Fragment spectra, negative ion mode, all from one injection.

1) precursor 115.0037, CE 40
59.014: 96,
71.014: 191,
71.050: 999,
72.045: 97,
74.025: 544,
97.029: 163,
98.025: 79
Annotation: Ion formula C4H3O4-; adduct and structure open. Much of the strong signal is not assigned to this ion. The spectrum may be mixed. Retention time: 6.9 min.

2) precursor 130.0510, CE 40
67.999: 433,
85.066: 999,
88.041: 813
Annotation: Best ion formula, uncertain: C5H8NO3-. The spectrum may be mixed. Retention time: 7.3 min.

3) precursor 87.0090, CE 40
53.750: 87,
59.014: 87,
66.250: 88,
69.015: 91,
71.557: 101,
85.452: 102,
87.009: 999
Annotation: Best ion formula, uncertain: C3H3O3-. Another ion of the same compound would help confirm this. Retention time: 7.3 min.

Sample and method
Organism or sample type: Mus musculus
Mass spectrometer: Thermo Q Exactive Orbitrap
This injection: material: T cells; extract: 80% methanol; chromatography: HILIC; XBridge Amide (100 x 4.6mm,3.5um)
Accession: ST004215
